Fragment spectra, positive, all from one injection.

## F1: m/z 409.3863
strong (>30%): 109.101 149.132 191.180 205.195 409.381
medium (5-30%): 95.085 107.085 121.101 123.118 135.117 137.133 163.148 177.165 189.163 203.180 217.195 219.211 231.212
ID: Ion formula C30H49+; adduct and structure open. This scan alone may not settle the call. (p = 0.91). Retention time: 1130 s.
Fragment ions: 409.381 precursor; 231.212 C17H27+; 219.211 C16H27+; 217.195 C16H25+; 205.195 C15H25+; 203.180 C15H23+; 191.180 C14H23+; 189.163 C14H21+; 177.165 C13H21+; 163.148 C12H19+; 149.132 C11H17+; 137.133 C10H17+; 135.117 C10H15+; 123.118 C9H15+; 121.101 C9H13+; 109.101 C8H13+; 107.085 C8H11+; 95.085 C7H11+

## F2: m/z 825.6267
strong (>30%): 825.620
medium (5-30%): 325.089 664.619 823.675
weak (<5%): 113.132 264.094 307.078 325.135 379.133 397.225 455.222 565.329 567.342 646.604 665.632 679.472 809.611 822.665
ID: Fragments with one fitting formula: 113.132 C8H17+. Retention time: 1114 s.

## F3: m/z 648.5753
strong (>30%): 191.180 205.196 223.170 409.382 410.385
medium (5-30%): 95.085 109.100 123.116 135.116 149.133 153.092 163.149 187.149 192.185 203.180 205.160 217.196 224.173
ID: Ion formula probably C44H74NO2+. (p = 0.65). Retention time: 1118 s.
Fragment ions: 409.382 C30H49+; 223.170 C14H23O2+; 217.196 C16H25+; 205.196 C15H25+; 205.160 C14H21O+; 203.180 C15H23+; 191.180 C14H23+; 187.149 C14H19+; 163.149 C12H19+; 153.092 C9H13O2+; 149.133 C11H17+; 135.116 C10H15+; 123.116 C9H15+; 109.100 C8H13+; 95.085 C7H11+

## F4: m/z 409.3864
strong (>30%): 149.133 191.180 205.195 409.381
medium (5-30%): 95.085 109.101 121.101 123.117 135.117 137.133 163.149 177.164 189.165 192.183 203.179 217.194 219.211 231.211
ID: Ion formula probably C30H49+. This scan alone may not settle the call. (p = 0.87). Retention time: 1127 s.
Fragment ions: 409.381 precursor; 231.211 C17H27+; 219.211 C16H27+; 217.194 C16H25+; 205.195 C15H25+; 203.179 C15H23+; 191.180 C14H23+; 189.165 C14H21+; 177.164 C13H21+; 163.149 C12H19+; 149.133 C11H17+; 137.133 C10H17+; 135.117 C10H15+; 123.117 C9H15+; 121.101 C9H13+; 109.101 C8H13+; 95.085 C7H11+

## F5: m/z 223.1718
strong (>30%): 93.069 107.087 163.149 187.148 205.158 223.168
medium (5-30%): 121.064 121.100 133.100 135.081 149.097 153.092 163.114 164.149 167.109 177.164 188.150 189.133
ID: C14H23O2+; most likely C14H22O2 as [M+H]+. No structure assigned. (p = 0.89). Retention time: 1121 s.
Fragment ions: 223.168 precursor; 205.158 C14H21O+ (H2O lost); 187.148 C14H19+ (2 H2O lost); 177.164 C13H21+ (CH2O2 lost); 163.149 C12H19+ (C2H4O2 lost); 153.092 C9H13O2+ (C5H10 lost); 149.097 C10H13O+ (C4H10O lost); 135.081 C9H11O+ (C5H12O lost); 133.100 C10H13+ (C4H10O2 lost); 121.100 C9H13+; 121.064 C8H9O+; 107.087 C8H11+; 93.069 C7H9+

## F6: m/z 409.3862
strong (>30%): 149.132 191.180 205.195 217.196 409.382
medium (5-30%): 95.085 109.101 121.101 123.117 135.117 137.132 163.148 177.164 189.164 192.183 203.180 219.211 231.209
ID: Ion formula C30H49+; adduct and structure open. This scan alone may not settle the call. (p = 0.93). Retention time: 1131 s.
Fragment ions: 409.382 precursor; 231.209 C17H27+; 219.211 C16H27+; 217.196 C16H25+; 205.195 C15H25+; 203.180 C15H23+; 191.180 C14H23+; 189.164 C14H21+; 177.164 C13H21+; 163.148 C12H19+; 149.132 C11H17+; 137.132 C10H17+; 135.117 C10H15+; 123.117 C9H15+; 121.101 C9H13+; 109.101 C8H13+; 95.085 C7H11+

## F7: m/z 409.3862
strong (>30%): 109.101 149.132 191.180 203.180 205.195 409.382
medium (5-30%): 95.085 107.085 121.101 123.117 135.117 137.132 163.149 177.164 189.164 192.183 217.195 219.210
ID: Ion formula probably C30H49+. This scan alone may not settle the call. (p = 0.77). Retention time: 1125 s.
Fragment ions: 409.382 precursor; 219.210 C16H27+; 217.195 C16H25+; 205.195 C15H25+; 203.180 C15H23+; 191.180 C14H23+; 189.164 C14H21+; 177.164 C13H21+; 163.149 C12H19+; 149.132 C11H17+; 137.132 C10H17+; 135.117 C10H15+; 123.117 C9H15+; 121.101 C9H13+; 109.101 C8H13+; 107.085 C8H11+; 95.085 C7H11+

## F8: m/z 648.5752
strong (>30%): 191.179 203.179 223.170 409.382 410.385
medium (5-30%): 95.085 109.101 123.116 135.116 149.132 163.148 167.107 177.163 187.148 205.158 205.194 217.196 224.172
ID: Ion formula probably C44H74NO2+. (p = 0.65). Retention time: 1136 s.
Fragment ions: 409.382 C30H49+; 223.170 C14H23O2+; 217.196 C16H25+; 205.194 C15H25+; 205.158 C14H21O+; 203.179 C15H23+; 191.179 C14H23+; 187.148 C14H19+; 177.163 C13H21+; 167.107 C10H15O2+; 163.148 C12H19+; 149.132 C11H17+; 135.116 C10H15+; 123.116 C9H15+; 109.101 C8H13+; 95.085 C7H11+

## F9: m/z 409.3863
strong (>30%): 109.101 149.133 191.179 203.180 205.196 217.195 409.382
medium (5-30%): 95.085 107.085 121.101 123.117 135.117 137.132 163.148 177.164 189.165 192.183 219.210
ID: Ion formula probably C30H49+. This scan alone may not settle the call. (p = 0.86). Retention time: 1135 s.
Fragment ions: 409.382 precursor; 219.210 C16H27+; 217.195 C16H25+; 205.196 C15H25+; 203.180 C15H23+; 191.179 C14H23+; 189.165 C14H21+; 177.164 C13H21+; 163.148 C12H19+; 149.133 C11H17+; 137.132 C10H17+; 135.117 C10H15+; 123.117 C9H15+; 121.101 C9H13+; 109.101 C8H13+; 107.085 C8H11+; 95.085 C7H11+

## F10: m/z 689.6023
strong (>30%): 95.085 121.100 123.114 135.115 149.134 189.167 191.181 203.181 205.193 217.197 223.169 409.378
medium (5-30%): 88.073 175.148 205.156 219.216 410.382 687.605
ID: Fragments with one fitting formula: 149.134 C11H17+. Retention time: 1137 s.

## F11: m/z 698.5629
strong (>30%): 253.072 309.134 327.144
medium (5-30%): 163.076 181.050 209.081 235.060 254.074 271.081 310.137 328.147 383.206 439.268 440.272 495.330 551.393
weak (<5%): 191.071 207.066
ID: C40H76NO8+; most likely C40H72O8 as [M+NH4]+. No structure assigned. (p = 0.85). Retention time: 1136 s.
Fragment ions: 383.206 C20H31O7+; 327.144 C16H23O7+; 309.134 C16H21O6+; 271.081 C12H15O7+; 253.072 C12H13O6+; 235.060 C12H11O5+; 209.081 C11H13O4+; 207.066 C11H11O4+; 181.050 C9H9O4+; 163.076 C10H11O2+

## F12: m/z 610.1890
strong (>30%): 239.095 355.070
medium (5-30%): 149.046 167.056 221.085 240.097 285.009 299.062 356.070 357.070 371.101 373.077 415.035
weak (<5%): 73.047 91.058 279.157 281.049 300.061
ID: Likely siloxane background ion. (p = 0.95). Retention time: 1136 s.

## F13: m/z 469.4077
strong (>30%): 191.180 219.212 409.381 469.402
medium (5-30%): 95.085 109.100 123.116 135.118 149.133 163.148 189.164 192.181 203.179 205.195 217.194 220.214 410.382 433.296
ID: Ion formula C32H53O2+; adduct and structure open. Class: Prenol lipids. This scan alone may not settle the call. (p = 0.96). Retention time: 1134 s.
Fragment ions: 469.402 precursor; 409.381 C30H49+ (C2H4O2 lost); 219.212 C16H27+; 217.194 C16H25+; 205.195 C15H25+; 203.179 C15H23+; 191.180 C14H23+; 189.164 C14H21+; 163.148 C12H19+; 149.133 C11H17+; 135.118 C10H15+; 123.116 C9H15+; 109.100 C8H13+; 95.085 C7H11+
Structure candidates for C32H52O2 [M+H]+, most likely first: beta-amyrin acetate, CC(=O)OC1CCC2(C)C(CCC3(C)C2CC=C2C4CC(C)(C)CCC4(C)CCC23C)C1(C)C 6%; CC(=O)OC1CCC2(C)C(CCC3(C)C2CC=C2C4C(C)C(C)CCC4(C)CCC23C)C1(C)C 6%; none of these 88%

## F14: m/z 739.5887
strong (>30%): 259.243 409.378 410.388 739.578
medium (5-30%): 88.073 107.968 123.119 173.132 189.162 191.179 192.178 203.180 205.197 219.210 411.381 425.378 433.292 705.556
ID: No confident match or formula. Retention time: 1132 s.

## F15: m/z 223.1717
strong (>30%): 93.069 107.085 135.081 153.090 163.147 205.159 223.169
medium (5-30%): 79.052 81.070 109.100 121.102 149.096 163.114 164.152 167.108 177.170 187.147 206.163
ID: C14H23O2+; most likely C14H22O2 as [M+H]+. No structure assigned. (p = 0.89). Retention time: 1123 s.
Fragment ions: 223.169 precursor; 205.159 C14H21O+ (H2O lost); 187.147 C14H19+ (2 H2O lost); 167.108 C10H15O2+ (C4H8 lost); 163.147 C12H19+ (C2H4O2 lost); 153.090 C9H13O2+ (C5H10 lost); 149.096 C10H13O+ (C4H10O lost); 135.081 C9H11O+ (C5H12O lost); 121.102 C9H13+; 109.100 C8H13+; 107.085 C8H11+; 93.069 C7H9+; 81.070 C6H9+; 79.052 C6H7+

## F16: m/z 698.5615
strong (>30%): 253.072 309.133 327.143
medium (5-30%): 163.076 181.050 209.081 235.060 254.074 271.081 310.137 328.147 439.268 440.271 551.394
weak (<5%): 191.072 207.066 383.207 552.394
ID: C40H76NO8+; most likely C40H72O8 as [M+NH4]+. No structure assigned. (p = 0.85). Retention time: 1132 s.
Fragment ions: 327.143 C16H23O7+; 309.133 C16H21O6+; 271.081 C12H15O7+; 253.072 C12H13O6+; 235.060 C12H11O5+; 209.081 C11H13O4+; 207.066 C11H11O4+; 181.050 C9H9O4+; 163.076 C10H11O2+

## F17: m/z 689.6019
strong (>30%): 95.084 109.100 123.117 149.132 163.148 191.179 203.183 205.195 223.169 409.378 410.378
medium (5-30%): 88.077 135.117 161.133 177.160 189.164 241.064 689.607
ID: Fragments with one fitting formula: 135.117 C10H15+. Retention time: 1134 s.

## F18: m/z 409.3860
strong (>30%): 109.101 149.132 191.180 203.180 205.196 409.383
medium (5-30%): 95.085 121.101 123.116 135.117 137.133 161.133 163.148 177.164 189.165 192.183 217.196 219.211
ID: Ion formula probably C30H49+. This scan alone may not settle the call. (p = 0.79). Retention time: 1122 s.
Fragment ions: 409.383 precursor; 219.211 C16H27+; 217.196 C16H25+; 205.196 C15H25+; 203.180 C15H23+; 191.180 C14H23+; 189.165 C14H21+; 177.164 C13H21+; 163.148 C12H19+; 161.133 C12H17+; 149.132 C11H17+; 137.133 C10H17+; 135.117 C10H15+; 123.116 C9H15+; 121.101 C9H13+; 109.101 C8H13+; 95.085 C7H11+

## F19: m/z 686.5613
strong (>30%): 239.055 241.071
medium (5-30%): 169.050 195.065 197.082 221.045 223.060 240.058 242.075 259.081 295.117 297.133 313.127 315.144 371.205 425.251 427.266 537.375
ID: Ion formula probably C39H76NO8+. (p = 0.59). Retention time: 1120 s.
Fragment ions: 371.205 C19H31O7+; 315.144 C15H23O7+; 313.127 C15H21O7+; 297.133 C15H21O6+; 295.117 C15H19O6+; 259.081 C11H15O7+; 241.071 C11H13O6+; 239.055 C11H11O6+; 223.060 C11H11O5+; 221.045 C11H9O5+; 197.082 C10H13O4+; 195.065 C10H11O4+; 169.050 C8H9O4+

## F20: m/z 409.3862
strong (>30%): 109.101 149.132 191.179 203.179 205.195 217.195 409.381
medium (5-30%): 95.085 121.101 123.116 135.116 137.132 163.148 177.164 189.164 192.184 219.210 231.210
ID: Ion formula C30H49+; adduct and structure open. This scan alone may not settle the call. (p = 0.92). Retention time: 1132 s.
Fragment ions: 409.381 precursor; 231.210 C17H27+; 219.210 C16H27+; 217.195 C16H25+; 205.195 C15H25+; 203.179 C15H23+; 191.179 C14H23+; 189.164 C14H21+; 177.164 C13H21+; 163.148 C12H19+; 149.132 C11H17+; 137.132 C10H17+; 135.116 C10H15+; 123.116 C9H15+; 121.101 C9H13+; 109.101 C8H13+; 95.085 C7H11+

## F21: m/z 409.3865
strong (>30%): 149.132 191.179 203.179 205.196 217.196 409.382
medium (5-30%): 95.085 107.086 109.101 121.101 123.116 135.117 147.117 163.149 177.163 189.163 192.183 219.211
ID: Ion formula C30H49+; adduct and structure open. This scan alone may not settle the call. (p = 0.91). Retention time: 1133 s.
Fragment ions: 409.382 precursor; 219.211 C16H27+; 217.196 C16H25+; 205.196 C15H25+; 203.179 C15H23+; 191.179 C14H23+; 189.163 C14H21+; 177.163 C13H21+; 163.149 C12H19+; 149.132 C11H17+; 147.117 C11H15+; 135.117 C10H15+; 123.116 C9H15+; 121.101 C9H13+; 109.101 C8H13+; 107.086 C8H11+; 95.085 C7H11+

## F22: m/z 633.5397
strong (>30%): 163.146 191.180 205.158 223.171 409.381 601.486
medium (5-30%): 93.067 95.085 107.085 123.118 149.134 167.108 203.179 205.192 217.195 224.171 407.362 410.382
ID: Fragments with one fitting formula: 149.134 C11H17+, 123.118 C9H15+. Retention time: 1122 s.

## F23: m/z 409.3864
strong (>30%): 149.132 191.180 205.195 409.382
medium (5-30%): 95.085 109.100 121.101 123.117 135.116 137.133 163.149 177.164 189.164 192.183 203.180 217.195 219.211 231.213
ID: Ion formula probably C30H49+. This scan alone may not settle the call. (p = 0.89). Retention time: 1128 s.
Fragment ions: 409.382 precursor; 231.213 C17H27+; 219.211 C16H27+; 217.195 C16H25+; 205.195 C15H25+; 203.180 C15H23+; 191.180 C14H23+; 189.164 C14H21+; 177.164 C13H21+; 163.149 C12H19+; 149.132 C11H17+; 137.133 C10H17+; 135.116 C10H15+; 123.117 C9H15+; 121.101 C9H13+; 109.100 C8H13+; 95.085 C7H11+

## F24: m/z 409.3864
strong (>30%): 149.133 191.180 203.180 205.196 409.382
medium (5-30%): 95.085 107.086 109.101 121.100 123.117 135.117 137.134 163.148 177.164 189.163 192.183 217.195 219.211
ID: Ion formula probably C30H49+. This scan alone may not settle the call. (p = 0.76). Retention time: 1123 s.
Fragment ions: 409.382 precursor; 219.211 C16H27+; 217.195 C16H25+; 205.196 C15H25+; 203.180 C15H23+; 191.180 C14H23+; 189.163 C14H21+; 177.164 C13H21+; 163.148 C12H19+; 149.133 C11H17+; 137.134 C10H17+; 135.117 C10H15+; 123.117 C9H15+; 121.100 C9H13+; 109.101 C8H13+; 107.086 C8H11+; 95.085 C7H11+

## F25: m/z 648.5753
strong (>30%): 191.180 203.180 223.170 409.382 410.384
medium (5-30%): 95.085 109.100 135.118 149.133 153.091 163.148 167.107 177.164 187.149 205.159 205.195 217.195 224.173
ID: Ion formula probably C44H74NO2+. (p = 0.65). Retention time: 1134 s.
Fragment ions: 409.382 C30H49+; 223.170 C14H23O2+; 217.195 C16H25+; 205.195 C15H25+; 205.159 C14H21O+; 203.180 C15H23+; 191.180 C14H23+; 187.149 C14H19+; 177.164 C13H21+; 167.107 C10H15O2+; 163.148 C12H19+; 153.091 C9H13O2+; 149.133 C11H17+; 135.118 C10H15+; 109.100 C8H13+; 95.085 C7H11+

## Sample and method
Species: Euphorbia abdelkuri
Acquired on: Maxis II q-TOF
Preparation in this study: Plant extracts analysed on a Maxis II q-TOF with MS2 acquisition; solvent blanks and pooled QC injections interspersed.
Dataset: Various plant parts
MassIVE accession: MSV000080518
